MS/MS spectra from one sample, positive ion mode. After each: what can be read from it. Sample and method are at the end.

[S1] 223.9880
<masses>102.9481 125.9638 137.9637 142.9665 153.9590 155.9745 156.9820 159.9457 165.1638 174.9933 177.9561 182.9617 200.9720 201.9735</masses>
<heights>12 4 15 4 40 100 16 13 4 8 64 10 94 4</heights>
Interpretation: Reads as inorganic or metal-containing ion. Elutes at 11.8 min.

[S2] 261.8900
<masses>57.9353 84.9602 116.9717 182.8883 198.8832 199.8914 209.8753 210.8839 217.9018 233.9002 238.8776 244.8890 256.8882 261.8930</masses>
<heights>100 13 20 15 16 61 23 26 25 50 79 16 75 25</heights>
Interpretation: Reads as inorganic or metal-containing ion. Elutes at 11.9 min.

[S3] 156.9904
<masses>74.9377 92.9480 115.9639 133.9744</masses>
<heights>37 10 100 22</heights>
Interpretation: Reads as inorganic or metal-containing ion. Elutes at 11.9 min.

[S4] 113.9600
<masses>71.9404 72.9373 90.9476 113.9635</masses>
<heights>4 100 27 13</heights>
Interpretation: Reads as inorganic or metal-containing ion. Elutes at 11.9 min.

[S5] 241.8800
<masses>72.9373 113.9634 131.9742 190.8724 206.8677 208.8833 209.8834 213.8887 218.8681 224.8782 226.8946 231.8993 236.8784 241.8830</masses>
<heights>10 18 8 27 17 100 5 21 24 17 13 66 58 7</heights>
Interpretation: Reads as inorganic or metal-containing ion. Elutes at 11.9 min.

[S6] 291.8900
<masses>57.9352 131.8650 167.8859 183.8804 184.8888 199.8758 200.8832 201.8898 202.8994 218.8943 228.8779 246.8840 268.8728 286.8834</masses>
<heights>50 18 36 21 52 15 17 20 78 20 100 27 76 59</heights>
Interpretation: Reads as inorganic or metal-containing ion. Elutes at 11.9 min.

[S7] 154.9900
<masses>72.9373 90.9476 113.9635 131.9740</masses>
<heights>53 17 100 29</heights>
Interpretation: Reads as inorganic or metal-containing ion. Elutes at 11.9 min.

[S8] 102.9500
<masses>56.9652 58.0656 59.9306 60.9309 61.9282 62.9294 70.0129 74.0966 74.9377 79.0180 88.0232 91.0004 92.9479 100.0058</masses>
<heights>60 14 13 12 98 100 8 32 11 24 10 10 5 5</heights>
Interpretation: Reads as inorganic or metal-containing ion. Elutes at 11.9 min.

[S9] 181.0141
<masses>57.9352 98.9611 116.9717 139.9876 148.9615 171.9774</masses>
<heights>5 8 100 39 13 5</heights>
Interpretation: Reads as inorganic or metal-containing ion. Elutes at 11.8 min.

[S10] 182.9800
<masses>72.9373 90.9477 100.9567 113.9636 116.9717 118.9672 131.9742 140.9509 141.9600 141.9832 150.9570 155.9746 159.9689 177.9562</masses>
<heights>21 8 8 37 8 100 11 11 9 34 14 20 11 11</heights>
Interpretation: Reads as inorganic or metal-containing ion. Elutes at 11.9 min.

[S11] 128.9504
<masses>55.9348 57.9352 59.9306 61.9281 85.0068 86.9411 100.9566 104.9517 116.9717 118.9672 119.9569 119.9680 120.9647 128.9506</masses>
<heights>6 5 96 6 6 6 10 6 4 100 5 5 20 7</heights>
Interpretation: Reads as inorganic or metal-containing ion. Elutes at 11.8 min.

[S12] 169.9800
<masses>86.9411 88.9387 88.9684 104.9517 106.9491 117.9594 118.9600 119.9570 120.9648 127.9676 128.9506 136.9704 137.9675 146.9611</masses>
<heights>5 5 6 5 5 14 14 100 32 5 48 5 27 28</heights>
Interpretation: Reads as inorganic or metal-containing ion. Elutes at 11.9 min.

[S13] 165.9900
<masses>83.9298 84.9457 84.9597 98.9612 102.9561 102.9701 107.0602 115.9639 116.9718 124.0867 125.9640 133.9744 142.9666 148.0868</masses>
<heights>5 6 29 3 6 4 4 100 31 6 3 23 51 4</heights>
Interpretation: Reads as inorganic or metal-containing ion. Elutes at 11.9 min.

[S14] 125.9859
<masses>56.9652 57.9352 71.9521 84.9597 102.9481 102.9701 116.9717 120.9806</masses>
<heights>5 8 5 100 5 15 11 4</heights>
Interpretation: Reads as inorganic or metal-containing ion. Elutes at 11.9 min.

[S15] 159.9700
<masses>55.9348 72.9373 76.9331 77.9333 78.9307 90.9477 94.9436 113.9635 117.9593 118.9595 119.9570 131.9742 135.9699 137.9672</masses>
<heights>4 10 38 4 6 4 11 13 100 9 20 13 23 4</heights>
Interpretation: Reads as inorganic or metal-containing ion. Elutes at 11.9 min.

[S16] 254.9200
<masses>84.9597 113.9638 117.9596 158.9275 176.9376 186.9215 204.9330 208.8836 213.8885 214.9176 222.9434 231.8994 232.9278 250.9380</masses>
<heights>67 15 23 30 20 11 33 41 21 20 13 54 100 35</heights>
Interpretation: Reads as inorganic or metal-containing ion. Elutes at 11.9 min.

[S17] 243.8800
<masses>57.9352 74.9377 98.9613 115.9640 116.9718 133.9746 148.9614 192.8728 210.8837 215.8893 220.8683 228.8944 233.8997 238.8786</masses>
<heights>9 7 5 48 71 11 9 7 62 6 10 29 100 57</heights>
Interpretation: Reads as inorganic or metal-containing ion. Elutes at 11.8 min.

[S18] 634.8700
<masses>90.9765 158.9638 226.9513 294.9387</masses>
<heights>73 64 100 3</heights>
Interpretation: Reads as inorganic or metal-containing ion. Elutes at 11.8 min.

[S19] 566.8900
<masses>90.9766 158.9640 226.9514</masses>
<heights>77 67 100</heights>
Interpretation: Reads as inorganic or metal-containing ion. Elutes at 11.8 min.

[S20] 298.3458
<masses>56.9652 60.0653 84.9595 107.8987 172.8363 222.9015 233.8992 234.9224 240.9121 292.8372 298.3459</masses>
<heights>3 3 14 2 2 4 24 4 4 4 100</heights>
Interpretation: Best ion formula, uncertain: C20H44N+. Elutes at 11.9 min.

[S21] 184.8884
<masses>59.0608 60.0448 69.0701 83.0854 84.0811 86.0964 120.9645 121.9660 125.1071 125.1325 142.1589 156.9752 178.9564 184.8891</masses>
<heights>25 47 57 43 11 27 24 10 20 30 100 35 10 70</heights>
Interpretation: No annotation. Elutes at 11.8 min.

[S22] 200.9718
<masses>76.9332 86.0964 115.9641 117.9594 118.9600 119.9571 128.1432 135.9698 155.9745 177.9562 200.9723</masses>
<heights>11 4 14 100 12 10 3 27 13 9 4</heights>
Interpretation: Reads as inorganic or metal-containing ion. Elutes at 11.8 min.

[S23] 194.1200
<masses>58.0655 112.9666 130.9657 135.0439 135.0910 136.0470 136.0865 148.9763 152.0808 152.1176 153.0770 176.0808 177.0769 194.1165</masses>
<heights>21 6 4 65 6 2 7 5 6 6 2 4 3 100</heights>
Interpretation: Small ions: 58.0655 C3H8N+. Elutes at 11.8 min.

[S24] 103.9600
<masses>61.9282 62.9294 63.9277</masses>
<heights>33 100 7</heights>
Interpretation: Reads as inorganic or metal-containing ion. Elutes at 11.8 min.

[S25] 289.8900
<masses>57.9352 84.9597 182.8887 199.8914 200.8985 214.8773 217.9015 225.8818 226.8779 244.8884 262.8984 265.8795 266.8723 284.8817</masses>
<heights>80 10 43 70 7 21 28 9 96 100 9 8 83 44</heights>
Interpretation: Reads as inorganic or metal-containing ion. Elutes at 11.9 min.

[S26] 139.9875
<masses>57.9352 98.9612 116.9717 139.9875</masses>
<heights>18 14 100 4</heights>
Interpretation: Reads as inorganic or metal-containing ion. Elutes at 11.8 min.

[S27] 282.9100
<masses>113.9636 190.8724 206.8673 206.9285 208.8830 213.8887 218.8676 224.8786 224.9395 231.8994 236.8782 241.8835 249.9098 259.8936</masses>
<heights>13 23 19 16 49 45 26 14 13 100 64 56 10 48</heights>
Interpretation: Reads as inorganic or metal-containing ion. Elutes at 11.9 min.

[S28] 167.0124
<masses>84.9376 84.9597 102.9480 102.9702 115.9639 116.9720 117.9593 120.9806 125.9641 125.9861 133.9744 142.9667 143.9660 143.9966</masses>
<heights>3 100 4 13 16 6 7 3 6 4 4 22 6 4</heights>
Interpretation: Reads as inorganic or metal-containing ion. Elutes at 11.9 min.

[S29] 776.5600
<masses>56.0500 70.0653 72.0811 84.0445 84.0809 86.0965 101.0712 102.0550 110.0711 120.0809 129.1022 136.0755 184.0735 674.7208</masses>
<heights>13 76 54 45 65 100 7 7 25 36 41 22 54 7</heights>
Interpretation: Best ion formula, uncertain: C45H79NO7P+. This scan alone may not settle the call. Elutes at 11.9 min.
Fragment ions: 56.0500 C3H6N+; 70.0653 C4H8N+; 72.0811 C4H10N+; 84.0445 C4H6NO+; 84.0809 C5H10N+; 86.0965 C5H12N+; 102.0550 C4H8NO2+; 120.0809 C8H10N+; 136.0755 C8H10NO+; 184.0735 C5H15NO4P+

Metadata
Source: Mus musculus
Mass spectrometer: Q Exactive
Preparation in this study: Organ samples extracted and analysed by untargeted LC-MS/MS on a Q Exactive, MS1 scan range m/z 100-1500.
Sex: female
Dataset: ABX 3D Mouse Plates 22-28
